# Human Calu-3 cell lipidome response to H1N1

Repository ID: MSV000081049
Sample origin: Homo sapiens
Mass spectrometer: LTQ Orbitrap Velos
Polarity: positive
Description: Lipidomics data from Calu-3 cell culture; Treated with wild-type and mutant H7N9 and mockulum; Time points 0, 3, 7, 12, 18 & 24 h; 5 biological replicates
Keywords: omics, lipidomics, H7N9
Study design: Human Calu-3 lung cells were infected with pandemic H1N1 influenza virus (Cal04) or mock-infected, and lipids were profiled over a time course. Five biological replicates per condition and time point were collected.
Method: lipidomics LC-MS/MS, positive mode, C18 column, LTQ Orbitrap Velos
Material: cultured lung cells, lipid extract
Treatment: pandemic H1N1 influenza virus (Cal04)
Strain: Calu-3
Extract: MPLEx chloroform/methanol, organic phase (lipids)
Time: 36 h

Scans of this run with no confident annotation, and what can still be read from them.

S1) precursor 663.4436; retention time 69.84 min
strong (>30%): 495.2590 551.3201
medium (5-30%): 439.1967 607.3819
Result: Losses from the precursor: C4H8 to 607.3819. Tentative formulas, best first: C38H63O9+ (score 0.14, explains 96%).

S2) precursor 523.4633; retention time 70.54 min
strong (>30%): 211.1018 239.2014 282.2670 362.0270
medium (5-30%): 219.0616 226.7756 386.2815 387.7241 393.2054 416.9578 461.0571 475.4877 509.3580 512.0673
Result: Tentative composition C33H61O4+. What was isolated is the M+2 isotope of that ion.

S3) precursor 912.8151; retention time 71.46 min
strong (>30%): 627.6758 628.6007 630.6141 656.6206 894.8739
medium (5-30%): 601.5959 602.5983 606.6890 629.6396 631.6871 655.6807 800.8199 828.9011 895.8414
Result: Tentative composition C59H107O6+. What was isolated is the M+1 isotope of that ion.

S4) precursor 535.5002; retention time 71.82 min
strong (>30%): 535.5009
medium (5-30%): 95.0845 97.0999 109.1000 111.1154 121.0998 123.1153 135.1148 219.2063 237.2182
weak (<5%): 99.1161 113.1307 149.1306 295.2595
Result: Fragments with one fitting formula: 99.1161 C7H15+.

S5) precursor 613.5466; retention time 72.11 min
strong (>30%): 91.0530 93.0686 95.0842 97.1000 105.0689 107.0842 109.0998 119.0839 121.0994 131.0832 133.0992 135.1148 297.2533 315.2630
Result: No confident match or formula.

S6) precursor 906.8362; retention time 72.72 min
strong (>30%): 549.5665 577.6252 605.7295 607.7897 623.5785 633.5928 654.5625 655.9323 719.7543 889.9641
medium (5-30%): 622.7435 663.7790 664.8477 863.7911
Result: Tentative composition C57H110NO6+. What was isolated is the M+2 isotope of that ion.

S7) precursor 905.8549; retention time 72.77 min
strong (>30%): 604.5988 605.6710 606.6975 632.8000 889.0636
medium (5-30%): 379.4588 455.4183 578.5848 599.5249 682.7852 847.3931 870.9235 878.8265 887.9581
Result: The ion is C58H113O6+. A better scan would help confirm this.

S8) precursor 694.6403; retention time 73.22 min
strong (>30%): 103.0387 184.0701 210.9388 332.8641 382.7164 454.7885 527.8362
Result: Likely inorganic or metal-containing ion. Estimated probability 0.65.

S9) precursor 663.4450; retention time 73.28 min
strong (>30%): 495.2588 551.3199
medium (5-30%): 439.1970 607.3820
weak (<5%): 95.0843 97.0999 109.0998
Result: Losses from the precursor: C4H8 to 607.3820. Tentative formulas, best first: C38H63O9+ (score 0.30, explains 77%).

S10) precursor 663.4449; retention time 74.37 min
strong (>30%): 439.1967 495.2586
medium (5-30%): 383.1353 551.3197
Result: Tentative formulas, best first: C38H63O9+ (score 0.31, explains 91%).

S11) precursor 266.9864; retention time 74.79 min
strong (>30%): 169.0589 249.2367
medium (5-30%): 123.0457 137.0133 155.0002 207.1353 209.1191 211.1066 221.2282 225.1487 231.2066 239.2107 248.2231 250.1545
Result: Likely inorganic or metal-containing ion. A better scan would help confirm this. Estimated probability 0.78.

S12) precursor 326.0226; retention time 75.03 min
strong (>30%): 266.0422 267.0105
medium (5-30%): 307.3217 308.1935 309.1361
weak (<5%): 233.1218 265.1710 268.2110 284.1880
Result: Likely inorganic or metal-containing ion. A better scan would help confirm this. Estimated probability 0.78.

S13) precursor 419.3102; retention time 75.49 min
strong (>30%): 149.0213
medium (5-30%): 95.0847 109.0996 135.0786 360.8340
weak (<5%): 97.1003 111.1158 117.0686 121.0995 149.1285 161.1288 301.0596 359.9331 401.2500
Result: Tentative composition C18H35N12+. A better scan would help confirm this.

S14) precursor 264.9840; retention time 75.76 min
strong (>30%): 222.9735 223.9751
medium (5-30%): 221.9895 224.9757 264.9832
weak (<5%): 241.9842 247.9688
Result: Likely inorganic or metal-containing ion. Estimated probability 0.80.

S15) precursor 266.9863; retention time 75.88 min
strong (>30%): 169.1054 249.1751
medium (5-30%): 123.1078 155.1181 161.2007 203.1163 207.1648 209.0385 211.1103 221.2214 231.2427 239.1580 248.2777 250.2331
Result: Likely inorganic or metal-containing ion. A better scan would help confirm this. Estimated probability 0.78.

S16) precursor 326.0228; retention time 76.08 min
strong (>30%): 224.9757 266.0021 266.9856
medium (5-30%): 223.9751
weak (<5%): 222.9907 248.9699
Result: Likely inorganic or metal-containing ion. Estimated probability 0.80.

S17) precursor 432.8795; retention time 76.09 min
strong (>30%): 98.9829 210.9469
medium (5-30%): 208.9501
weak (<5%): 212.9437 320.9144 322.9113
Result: Likely inorganic or metal-containing ion. Estimated probability 0.80.

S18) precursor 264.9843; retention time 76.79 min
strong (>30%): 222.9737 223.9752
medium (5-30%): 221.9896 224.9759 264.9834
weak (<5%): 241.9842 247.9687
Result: Likely inorganic or metal-containing ion. Estimated probability 0.80.

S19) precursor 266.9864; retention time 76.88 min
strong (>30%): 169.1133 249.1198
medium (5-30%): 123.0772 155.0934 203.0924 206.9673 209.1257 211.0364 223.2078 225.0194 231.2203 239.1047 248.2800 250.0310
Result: Likely inorganic or metal-containing ion. A better scan would help confirm this. Estimated probability 0.78.

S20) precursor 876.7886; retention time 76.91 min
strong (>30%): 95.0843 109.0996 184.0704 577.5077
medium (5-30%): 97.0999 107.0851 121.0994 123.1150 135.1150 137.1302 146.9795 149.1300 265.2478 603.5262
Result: Fragments with one fitting formula: 107.0851 C8H11+.

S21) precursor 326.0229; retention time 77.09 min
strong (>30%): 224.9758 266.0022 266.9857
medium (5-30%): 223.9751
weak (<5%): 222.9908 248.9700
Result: Likely inorganic or metal-containing ion. Estimated probability 0.80.

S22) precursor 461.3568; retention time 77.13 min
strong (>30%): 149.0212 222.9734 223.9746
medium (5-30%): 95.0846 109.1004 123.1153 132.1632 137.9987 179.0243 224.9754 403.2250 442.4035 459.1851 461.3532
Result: Fragments with one fitting formula: 109.1004 C8H13+, 95.0846 C7H11+.

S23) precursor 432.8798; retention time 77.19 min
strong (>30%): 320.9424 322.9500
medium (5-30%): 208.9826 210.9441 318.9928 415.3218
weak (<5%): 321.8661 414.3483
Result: Likely inorganic or metal-containing ion. A better scan would help confirm this. Estimated probability 0.76.

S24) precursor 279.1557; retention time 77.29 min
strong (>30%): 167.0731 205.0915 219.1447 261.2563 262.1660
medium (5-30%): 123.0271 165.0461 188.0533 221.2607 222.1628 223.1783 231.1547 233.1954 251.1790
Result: Tentative composition C14H24NaO4+. A better scan would help confirm this. Some main peaks are unassigned, so the spectrum may be mixed.

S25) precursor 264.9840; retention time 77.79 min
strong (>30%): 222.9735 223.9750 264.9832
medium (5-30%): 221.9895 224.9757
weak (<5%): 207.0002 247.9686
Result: Likely inorganic or metal-containing ion. Estimated probability 0.80.

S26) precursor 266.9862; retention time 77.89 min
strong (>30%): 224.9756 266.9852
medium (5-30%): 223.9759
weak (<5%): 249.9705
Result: Likely inorganic or metal-containing ion. Estimated probability 0.80.

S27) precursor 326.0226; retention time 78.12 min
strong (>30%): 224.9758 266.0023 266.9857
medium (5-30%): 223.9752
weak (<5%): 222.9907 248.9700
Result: Likely inorganic or metal-containing ion. Estimated probability 0.80.

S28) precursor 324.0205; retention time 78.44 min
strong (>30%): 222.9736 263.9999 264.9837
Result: Likely inorganic or metal-containing ion. A better scan would help confirm this. Estimated probability 0.75.

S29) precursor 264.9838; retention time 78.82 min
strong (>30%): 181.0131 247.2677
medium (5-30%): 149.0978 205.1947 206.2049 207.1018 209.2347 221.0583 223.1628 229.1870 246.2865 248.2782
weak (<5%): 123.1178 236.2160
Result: Likely inorganic or metal-containing ion. A better scan would help confirm this. Estimated probability 0.78.
